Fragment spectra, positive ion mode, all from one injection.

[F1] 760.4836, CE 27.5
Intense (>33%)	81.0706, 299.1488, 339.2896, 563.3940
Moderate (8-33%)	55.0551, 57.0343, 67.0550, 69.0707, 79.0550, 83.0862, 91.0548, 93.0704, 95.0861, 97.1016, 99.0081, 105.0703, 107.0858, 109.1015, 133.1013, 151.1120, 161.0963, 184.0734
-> Small ions: 151.1120 C10H15O+, 133.1013 C10H13+, 109.1015 C8H13+, 107.0858 C8H11+, 105.0703 C8H9+, 99.0081 C4H3O3+, 97.1016 C7H13+, 95.0861 C7H11+, 93.0704 C7H9+, 91.0548 C7H7+, 83.0862 C6H11+, 81.0706 C6H9+, 79.0550 C6H7+. Formula: undetermined. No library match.

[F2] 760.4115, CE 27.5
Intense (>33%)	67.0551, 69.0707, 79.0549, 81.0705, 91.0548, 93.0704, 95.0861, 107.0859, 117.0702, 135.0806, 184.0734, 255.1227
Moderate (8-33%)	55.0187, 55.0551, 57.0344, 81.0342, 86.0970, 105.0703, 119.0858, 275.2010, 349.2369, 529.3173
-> Small ions: 135.0806 C9H11O+, 119.0858 C9H11+, 117.0702 C9H9+, 107.0859 C8H11+, 105.0703 C8H9+, 95.0861 C7H11+, 93.0704 C7H9+, 91.0548 C7H7+, 86.0970 C5H12N+, 81.0705 C6H9+, 81.0342 C5H5O+, 79.0549 C6H7+. Formula: undetermined. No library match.

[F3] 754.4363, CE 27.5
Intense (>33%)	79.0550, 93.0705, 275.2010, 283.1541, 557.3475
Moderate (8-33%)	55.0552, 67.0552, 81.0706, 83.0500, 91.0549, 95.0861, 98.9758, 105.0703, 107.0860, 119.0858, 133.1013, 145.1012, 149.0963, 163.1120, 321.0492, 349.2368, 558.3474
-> C39H64NO13+; most likely C39H60O13 as [M+NH4]+. No structure assigned. Estimated probability 0.79.
Fragment ions: 557.3475 C33H49O7+; 321.0492 C14H11NO8+•; 283.1541 C15H23O5+; 275.2010 C18H27O2+; 163.1120 C11H15O+; 149.0963 C10H13O+; 145.1012 C11H13+; 133.1013 C10H13+; 119.0858 C9H11+; 107.0860 C8H11+; 105.0703 C8H9+; 95.0861 C7H11+; 93.0705 C7H9+; 91.0549 C7H7+; 83.0500 C5H7O+; 81.0706 C6H9+; 79.0550 C6H7+; 67.0552 C5H7+; 55.0552 C4H7+

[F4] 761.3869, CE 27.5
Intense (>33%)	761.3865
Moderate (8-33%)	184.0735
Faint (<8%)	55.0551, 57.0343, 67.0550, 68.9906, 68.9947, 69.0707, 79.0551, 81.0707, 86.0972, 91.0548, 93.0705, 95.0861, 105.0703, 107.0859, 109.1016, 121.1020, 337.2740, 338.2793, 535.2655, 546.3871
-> Small ions: 121.1020 C9H13+, 109.1016 C8H13+, 107.0859 C8H11+, 105.0703 C8H9+, 95.0861 C7H11+, 93.0705 C7H9+, 91.0548 C7H7+. Formula: undetermined. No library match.

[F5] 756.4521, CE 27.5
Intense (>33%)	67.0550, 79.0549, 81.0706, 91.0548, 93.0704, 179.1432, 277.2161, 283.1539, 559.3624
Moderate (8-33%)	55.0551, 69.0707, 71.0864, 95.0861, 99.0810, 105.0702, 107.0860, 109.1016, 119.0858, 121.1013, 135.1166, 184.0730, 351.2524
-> Ion formula probably C39H66NO13+. Estimated probability 0.63.
Fragment ions: 559.3624 C33H51O7+; 283.1539 C15H23O5+; 277.2161 C18H29O2+; 184.0730 C9H12O4+•; 179.1432 C12H19O+; 135.1166 C10H15+; 121.1013 C9H13+; 119.0858 C9H11+; 109.1016 C8H13+; 107.0860 C8H11+; 105.0702 C8H9+; 99.0810 C6H11O+; 95.0861 C7H11+; 93.0704 C7H9+; 91.0548 C7H7+; 81.0706 C6H9+; 79.0549 C6H7+; 71.0864 C5H11+; 69.0707 C5H9+; 67.0550 C5H7+; 55.0551 C4H7+

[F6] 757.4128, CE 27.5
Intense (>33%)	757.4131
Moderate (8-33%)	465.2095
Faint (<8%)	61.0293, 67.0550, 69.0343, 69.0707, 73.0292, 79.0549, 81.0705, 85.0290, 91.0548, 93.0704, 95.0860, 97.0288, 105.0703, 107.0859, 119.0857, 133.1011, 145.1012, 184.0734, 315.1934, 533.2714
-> Small ions: 145.1012 C11H13+, 133.1011 C10H13+, 119.0857 C9H11+, 107.0859 C8H11+, 105.0703 C8H9+, 97.0288 C5H5O2+, 95.0860 C7H11+, 93.0704 C7H9+, 91.0548 C7H7+, 85.0290 C4H5O2+, 81.0705 C6H9+, 79.0549 C6H7+. Formula: undetermined. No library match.

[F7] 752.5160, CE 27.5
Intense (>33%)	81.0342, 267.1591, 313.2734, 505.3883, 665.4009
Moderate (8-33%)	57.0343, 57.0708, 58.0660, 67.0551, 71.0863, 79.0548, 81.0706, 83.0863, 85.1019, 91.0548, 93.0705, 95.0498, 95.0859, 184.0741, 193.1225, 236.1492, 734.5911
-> Small ions: 95.0859 C7H11+, 95.0498 C6H7O+, 93.0705 C7H9+, 91.0548 C7H7+, 85.1019 C6H13+, 83.0863 C6H11+, 81.0706 C6H9+, 81.0342 C5H5O+, 79.0548 C6H7+. Formula: undetermined. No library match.

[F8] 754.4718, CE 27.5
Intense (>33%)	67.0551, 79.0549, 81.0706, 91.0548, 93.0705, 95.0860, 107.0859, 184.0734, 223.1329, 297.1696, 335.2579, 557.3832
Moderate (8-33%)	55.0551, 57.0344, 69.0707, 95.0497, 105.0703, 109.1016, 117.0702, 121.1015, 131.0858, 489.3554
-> Small ions: 131.0858 C10H11+, 121.1015 C9H13+, 117.0702 C9H9+, 109.1016 C8H13+, 107.0859 C8H11+, 105.0703 C8H9+, 95.0860 C7H11+, 95.0497 C6H7O+, 93.0705 C7H9+, 91.0548 C7H7+, 81.0706 C6H9+, 79.0549 C6H7+. Formula: undetermined. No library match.

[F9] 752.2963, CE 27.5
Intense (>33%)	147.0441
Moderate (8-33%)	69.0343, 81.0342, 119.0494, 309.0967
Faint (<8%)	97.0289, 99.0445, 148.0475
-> Small ions: 99.0445 C5H7O2+, 81.0342 C5H5O+. Tentative formulas, best first: C45H42N3O8+ 0.10. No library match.

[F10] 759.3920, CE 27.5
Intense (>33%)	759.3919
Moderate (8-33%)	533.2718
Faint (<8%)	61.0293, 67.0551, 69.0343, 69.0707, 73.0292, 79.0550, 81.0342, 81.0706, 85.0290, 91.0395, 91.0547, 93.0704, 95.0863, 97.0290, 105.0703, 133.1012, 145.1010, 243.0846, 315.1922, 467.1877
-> Small ions: 133.1012 C10H13+, 105.0703 C8H9+, 97.0290 C5H5O2+, 95.0863 C7H11+, 93.0704 C7H9+, 91.0547 C7H7+, 91.0395 C3H7O3+, 85.0290 C4H5O2+, 81.0706 C6H9+, 81.0342 C5H5O+, 79.0550 C6H7+. Formula: undetermined. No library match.

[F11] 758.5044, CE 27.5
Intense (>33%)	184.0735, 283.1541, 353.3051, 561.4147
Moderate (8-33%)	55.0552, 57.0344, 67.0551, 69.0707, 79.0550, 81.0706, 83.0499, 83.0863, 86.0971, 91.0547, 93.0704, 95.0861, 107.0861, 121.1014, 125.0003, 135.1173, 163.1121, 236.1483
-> Small ions: 163.1121 C11H15O+, 135.1173 C10H15+, 121.1014 C9H13+, 107.0861 C8H11+, 95.0861 C7H11+, 93.0704 C7H9+, 91.0547 C7H7+, 86.0971 C5H12N+, 83.0863 C6H11+, 83.0499 C5H7O+, 81.0706 C6H9+, 79.0550 C6H7+. Formula: undetermined. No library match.

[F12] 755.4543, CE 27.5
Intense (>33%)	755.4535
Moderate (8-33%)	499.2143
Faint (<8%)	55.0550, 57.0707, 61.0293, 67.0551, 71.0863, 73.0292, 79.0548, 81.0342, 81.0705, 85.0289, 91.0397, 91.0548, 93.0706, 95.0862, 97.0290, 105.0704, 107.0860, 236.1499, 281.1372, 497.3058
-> Small ions: 107.0860 C8H11+, 105.0704 C8H9+, 97.0290 C5H5O2+, 95.0862 C7H11+, 93.0706 C7H9+, 91.0548 C7H7+, 91.0397 C3H7O3+, 85.0289 C4H5O2+, 81.0705 C6H9+, 81.0342 C5H5O+, 79.0548 C6H7+, 71.0863 C5H11+. Formula: undetermined. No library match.

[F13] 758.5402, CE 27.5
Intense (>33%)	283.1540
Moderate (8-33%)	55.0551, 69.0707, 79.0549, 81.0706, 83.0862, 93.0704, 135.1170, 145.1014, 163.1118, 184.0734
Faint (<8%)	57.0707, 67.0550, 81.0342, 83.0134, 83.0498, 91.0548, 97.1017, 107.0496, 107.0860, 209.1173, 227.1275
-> Small ions: 163.1118 C11H15O+, 145.1014 C11H13+, 135.1170 C10H15+, 107.0860 C8H11+, 97.1017 C7H13+, 93.0704 C7H9+, 91.0548 C7H7+, 83.0862 C6H11+, 83.0498 C5H7O+, 81.0706 C6H9+, 81.0342 C5H5O+, 79.0549 C6H7+. Tentative formulas, best first: C41H76NO11+ 0.35. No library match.

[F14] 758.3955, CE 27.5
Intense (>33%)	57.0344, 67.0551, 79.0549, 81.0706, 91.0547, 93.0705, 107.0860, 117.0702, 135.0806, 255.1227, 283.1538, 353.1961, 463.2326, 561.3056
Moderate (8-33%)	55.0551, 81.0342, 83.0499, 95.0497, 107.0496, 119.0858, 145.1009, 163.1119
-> C37H60NO15+; most likely C37H56O15 as [M+NH4]+. No structure assigned. Estimated probability 0.77.
Fragment ions: 561.3056 C31H45O9+; 463.2326 C25H35O8+; 353.1961 C19H29O6+; 283.1538 C15H23O5+; 255.1227 C13H19O5+; 163.1119 C11H15O+; 145.1009 C11H13+; 135.0806 C9H11O+; 119.0858 C9H11+; 117.0702 C9H9+; 107.0860 C8H11+; 107.0496 C7H7O+; 95.0497 C6H7O+; 93.0705 C7H9+; 91.0547 C7H7+; 83.0499 C5H7O+; 81.0706 C6H9+; 81.0342 C5H5O+; 79.0549 C6H7+; 67.0551 C5H7+; 57.0344 C3H5O+; 55.0551 C4H7+

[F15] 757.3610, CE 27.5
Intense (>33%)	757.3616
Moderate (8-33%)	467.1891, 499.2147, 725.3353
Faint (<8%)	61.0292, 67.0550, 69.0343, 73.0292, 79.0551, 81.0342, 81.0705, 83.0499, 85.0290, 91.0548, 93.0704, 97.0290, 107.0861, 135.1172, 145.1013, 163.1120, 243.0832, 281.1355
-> Mass differences fit CH4O to 725.3353. Small ions: 163.1120 C11H15O+, 145.1013 C11H13+, 135.1172 C10H15+, 107.0861 C8H11+, 97.0290 C5H5O2+, 93.0704 C7H9+, 91.0548 C7H7+, 85.0290 C4H5O2+, 83.0499 C5H7O+, 81.0705 C6H9+, 81.0342 C5H5O+. Formula: undetermined. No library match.

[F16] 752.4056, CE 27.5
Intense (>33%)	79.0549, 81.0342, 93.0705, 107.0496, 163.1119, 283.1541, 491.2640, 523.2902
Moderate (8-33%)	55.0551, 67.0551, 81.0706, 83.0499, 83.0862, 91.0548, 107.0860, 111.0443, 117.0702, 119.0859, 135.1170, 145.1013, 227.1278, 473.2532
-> Small ions: 163.1119 C11H15O+, 145.1013 C11H13+, 135.1170 C10H15+, 119.0859 C9H11+, 117.0702 C9H9+, 111.0443 C6H7O2+, 107.0860 C8H11+, 107.0496 C7H7O+, 93.0705 C7H9+, 91.0548 C7H7+, 83.0862 C6H11+, 83.0499 C5H7O+, 81.0706 C6H9+, 81.0342 C5H5O+, 79.0549 C6H7+. Formula: undetermined. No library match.

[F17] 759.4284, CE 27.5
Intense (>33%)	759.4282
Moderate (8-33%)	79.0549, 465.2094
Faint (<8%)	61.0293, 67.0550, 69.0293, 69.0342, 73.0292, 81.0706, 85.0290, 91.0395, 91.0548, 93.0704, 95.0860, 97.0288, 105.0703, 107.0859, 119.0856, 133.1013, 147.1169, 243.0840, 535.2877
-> C40H64NaO12+; most likely C40H64O12 as [M+Na]+. No structure assigned. Estimated probability 0.74.
Fragment ions: 759.4282 C40H64NaO12+ precursor; 535.2877 C27H44NaO9+; 465.2094 C22H34NaO9+; 243.0840 C9H16NaO6+; 147.1169 C11H15+; 133.1013 C10H13+; 119.0856 C9H11+; 107.0859 C8H11+; 105.0703 C8H9+; 97.0288 C5H5O2+; 95.0860 C7H11+; 93.0704 C7H9+; 91.0548 C7H7+; 91.0395 C3H7O3+; 85.0290 C4H5O2+; 81.0706 C6H9+; 79.0549 C6H7+; 73.0292 C3H5O2+; 69.0342 C4H5O+; 67.0550 C5H7+; 61.0293 C2H5O2+

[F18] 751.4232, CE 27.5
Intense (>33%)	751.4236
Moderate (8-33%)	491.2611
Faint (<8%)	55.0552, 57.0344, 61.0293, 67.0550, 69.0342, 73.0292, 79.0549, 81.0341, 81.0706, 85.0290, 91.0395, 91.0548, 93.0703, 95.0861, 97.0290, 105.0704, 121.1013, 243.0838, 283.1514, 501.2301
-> Small ions: 121.1013 C9H13+, 105.0704 C8H9+, 97.0290 C5H5O2+, 95.0861 C7H11+, 93.0703 C7H9+, 91.0548 C7H7+, 91.0395 C3H7O3+, 85.0290 C4H5O2+, 81.0706 C6H9+, 81.0341 C5H5O+, 79.0549 C6H7+, 69.0342 C4H5O+. Formula: undetermined. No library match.

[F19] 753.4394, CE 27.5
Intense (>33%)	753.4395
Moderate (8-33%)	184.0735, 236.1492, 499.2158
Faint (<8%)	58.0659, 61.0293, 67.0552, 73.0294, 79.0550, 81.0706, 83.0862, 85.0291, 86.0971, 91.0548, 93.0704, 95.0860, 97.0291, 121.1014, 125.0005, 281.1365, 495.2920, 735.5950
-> Small ions: 121.1014 C9H13+, 97.0291 C5H5O2+, 95.0860 C7H11+, 93.0704 C7H9+, 91.0548 C7H7+, 86.0971 C5H12N+, 85.0291 C4H5O2+, 83.0862 C6H11+, 81.0706 C6H9+, 79.0550 C6H7+. Formula: undetermined. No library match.

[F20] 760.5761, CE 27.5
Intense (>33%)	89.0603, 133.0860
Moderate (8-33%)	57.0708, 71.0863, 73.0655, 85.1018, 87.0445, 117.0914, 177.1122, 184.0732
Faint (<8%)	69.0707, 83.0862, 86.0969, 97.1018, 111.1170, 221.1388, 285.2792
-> [M+NH4]+ of C38H78O13; a weak lead is CCCCCCCCCCCCCCOCCOCCOCCOCCOCCOCCOCCOCCOCCOCCOCCOCCO or something close to it. Class: Organooxygen compounds. Estimated probability 0.52.
Structure candidates for C38H78O13 [M+NH4]+, most likely first: CCCCCCCCCCCCCCOCCOCCOCCOCCOCCOCCOCCOCCOCCOCCOCCOCCO, p=0.52; something else, p=0.48
Fragment ions: 285.2792 C18H37O2+; 221.1388 C10H21O5+; 184.0732 C9H12O4+•; 177.1122 C8H17O4+; 133.0860 C6H13O3+; 117.0914 C6H13O2+; 111.1170 C8H15+; 97.1018 C7H13+; 89.0603 C4H9O2+; 87.0445 C4H7O2+; 85.1018 C6H13+; 83.0862 C6H11+; 73.0655 C4H9O+; 71.0863 C5H11+; 69.0707 C5H9+; 57.0708 C4H9+

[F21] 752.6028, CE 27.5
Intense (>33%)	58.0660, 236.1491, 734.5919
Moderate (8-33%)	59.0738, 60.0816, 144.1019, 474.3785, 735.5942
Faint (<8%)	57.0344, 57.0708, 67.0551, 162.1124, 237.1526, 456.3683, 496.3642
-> Ion formula probably C44H82NO8+. Estimated probability 0.63.
Fragment ions: 496.3642 C28H50NO6+; 474.3785 C26H52NO6+; 456.3683 C26H50NO5+; 236.1491 C10H22NO5+; 162.1124 C7H16NO3+; 144.1019 C7H14NO2+; 67.0551 C5H7+; 60.0816 C3H10N+; 58.0660 C3H8N+; 57.0708 C4H9+; 57.0344 C3H5O+

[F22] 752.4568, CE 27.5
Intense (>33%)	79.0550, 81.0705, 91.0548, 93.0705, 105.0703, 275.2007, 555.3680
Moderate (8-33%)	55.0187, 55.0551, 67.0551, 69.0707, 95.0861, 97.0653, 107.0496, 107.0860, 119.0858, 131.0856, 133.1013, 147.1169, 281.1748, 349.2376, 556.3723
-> Ion formula probably C40H66NO12+. Estimated probability 0.58.
Fragment ions: 555.3680 C34H51O6+; 349.2376 C21H33O4+; 281.1748 C16H25O4+; 275.2007 C18H27O2+; 147.1169 C11H15+; 133.1013 C10H13+; 131.0856 C10H11+; 119.0858 C9H11+; 107.0860 C8H11+; 107.0496 C7H7O+; 105.0703 C8H9+; 97.0653 C6H9O+; 95.0861 C7H11+; 93.0705 C7H9+; 91.0548 C7H7+; 81.0705 C6H9+; 79.0550 C6H7+; 69.0707 C5H9+; 67.0551 C5H7+; 55.0551 C4H7+; 55.0187 C3H3O+

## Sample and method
Source given for the study: Lygodium japonicum
MS platform: Q Exactive
Title: Reference metabolome of Lygodium japonicum, several tissues, redundant spectra removed
